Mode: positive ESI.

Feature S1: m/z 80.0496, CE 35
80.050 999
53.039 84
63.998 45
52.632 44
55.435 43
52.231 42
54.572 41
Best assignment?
Best ion formula, uncertain: C5H6N+. RT = 3.6 min

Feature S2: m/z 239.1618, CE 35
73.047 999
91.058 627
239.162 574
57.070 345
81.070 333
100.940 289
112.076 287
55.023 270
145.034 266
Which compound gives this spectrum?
Likely siloxane background ion. A better scan would help confirm this. The spectrum may be mixed. RT = 3.6 min

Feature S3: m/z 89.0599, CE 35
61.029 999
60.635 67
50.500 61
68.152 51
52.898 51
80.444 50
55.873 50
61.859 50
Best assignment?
Composition C4H9O2+; not identified further. A better scan would help confirm this. RT = 3.6 min.
Annotated peaks: 61.029: C2H5O2+ (C2H4 lost)
Chance of each structure for C4H8O2 [M+H]+: Ethyl acetate, CCOC(C)=O, p=49%; Isopropyl formate, CC(C)OC=O, p=8%; 1,3-Dioxane, C1COCOC1, p=3%; something else, p=40%

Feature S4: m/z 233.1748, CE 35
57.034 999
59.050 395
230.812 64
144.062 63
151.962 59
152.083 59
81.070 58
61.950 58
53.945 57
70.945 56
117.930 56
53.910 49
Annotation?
Composition C12H25O4+; not identified further. A better scan would help confirm this. RT = 3.7 min.
Annotated peaks: 81.070: C6H9+; 59.050: C3H7O+; 57.034: C3H5O+

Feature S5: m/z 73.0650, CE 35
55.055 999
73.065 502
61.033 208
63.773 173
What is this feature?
Composition C4H9O+; not identified further. RT = 3.7 min.
Annotated peaks: 73.065: C4H9O+ (precursor); 55.055: C4H7+ (H2O lost)
Chance of each structure for C4H8O [M+H]+: 2-methylpropanal, CC(C)C=O, p=14%; Butanone, CCC(C)=O, p=7%; Butanal, CCCC=O, p=4%; something else, p=75%

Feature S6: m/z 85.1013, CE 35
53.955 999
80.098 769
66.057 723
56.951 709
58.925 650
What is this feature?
Best ion formula, uncertain: C6H13+. Some main peaks are unassigned, so the spectrum may be mixed. The spectrum may be mixed. RT = 3.7 min

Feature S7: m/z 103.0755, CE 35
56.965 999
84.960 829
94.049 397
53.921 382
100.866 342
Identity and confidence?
Best ion formula, uncertain: C5H11O2+. Some main peaks are unassigned, so the spectrum may be mixed. The spectrum may be mixed. RT = 3.7 min

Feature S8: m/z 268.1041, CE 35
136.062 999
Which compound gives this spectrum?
Likely formula C10H13N5O4 ([M+H]+, ion C10H14N5O4+). A better scan would help confirm this. RT = 3.7 min.
Annotated peaks: 136.062: C5H6N5+
Chance of each structure for C10H13N5O4 [M+H]+: Adenosine, Nc1ncnc2c1ncn2C1OC(CO)C(O)C1O, p=31%; 2-(hydroxymethyl)-5-(2-imino-1H-purin-9-yl)oxolane-3,4-diol, N=c1nc2c(c[nH]1)ncn2C1OC(CO)C(O)C1O, p=4%; something else, p=65%

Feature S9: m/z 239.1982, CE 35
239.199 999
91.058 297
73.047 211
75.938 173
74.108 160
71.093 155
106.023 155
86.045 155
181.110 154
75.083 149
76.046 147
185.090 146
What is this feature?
Likely siloxane background ion. A better scan would help confirm this. RT = 3.7 min

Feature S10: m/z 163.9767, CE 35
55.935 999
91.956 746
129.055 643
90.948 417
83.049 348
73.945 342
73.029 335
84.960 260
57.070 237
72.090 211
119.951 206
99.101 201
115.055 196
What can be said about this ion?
Likely inorganic or metal-containing ion. RT = 3.7 min

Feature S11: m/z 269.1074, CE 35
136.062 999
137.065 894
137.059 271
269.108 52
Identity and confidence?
Composition C10H14N5O4+; not identified further. The selected precursor is its M+1 isotope peak. RT = 3.8 min

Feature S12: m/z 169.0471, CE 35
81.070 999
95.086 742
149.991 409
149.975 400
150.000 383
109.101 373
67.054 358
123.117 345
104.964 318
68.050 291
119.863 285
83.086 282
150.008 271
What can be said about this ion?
Composition C6H10NaO4+; not identified further. A better scan would help confirm this. Some main peaks are unassigned, so the spectrum may be mixed. RT = 3.8 min

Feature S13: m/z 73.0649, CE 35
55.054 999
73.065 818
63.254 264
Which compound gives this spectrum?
Likely formula C4H8O ([M+H]+, ion C4H9O+). A better scan would help confirm this. RT = 3.8 min.
Annotated peaks: 73.065: C4H9O+ (precursor); 55.054: C4H7+ (H2O lost)
Chance of each structure for C4H8O [M+H]+: Butanone, CCC(C)=O, p=42%; 2-methylpropanal, CC(C)C=O, p=10%; something else, p=48%

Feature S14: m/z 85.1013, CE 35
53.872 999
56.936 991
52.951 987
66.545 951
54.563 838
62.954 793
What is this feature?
Best ion formula, uncertain: C6H13+. Some main peaks are unassigned, so the spectrum may be mixed. The spectrum may be mixed. RT = 3.8 min

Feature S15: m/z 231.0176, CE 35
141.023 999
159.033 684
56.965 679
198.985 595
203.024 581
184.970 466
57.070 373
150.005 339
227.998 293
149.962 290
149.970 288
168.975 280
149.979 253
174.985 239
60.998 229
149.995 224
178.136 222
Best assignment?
Mass differences fit CO to 203.024. No confident formula. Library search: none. RT = 3.8 min

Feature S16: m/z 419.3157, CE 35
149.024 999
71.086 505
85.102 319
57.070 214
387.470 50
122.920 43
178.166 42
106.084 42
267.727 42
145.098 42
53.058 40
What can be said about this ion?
Formula candidates: C26H43O4+ (55% of fragment height). If right, neutral C26H42O4, [M+H]+. Under C26H43O4+: fragments: 149.024 C8H5O3+, 85.102 C6H13+, 71.086 C5H11+, 57.070 C4H9+. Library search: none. RT = 3.8 min

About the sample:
Organism: Vibrio cholerae
Instrument: Thermo Fusion Orbitrap
Method: rp pos
Strain: N16961 background
Material: bacterial cells
Sample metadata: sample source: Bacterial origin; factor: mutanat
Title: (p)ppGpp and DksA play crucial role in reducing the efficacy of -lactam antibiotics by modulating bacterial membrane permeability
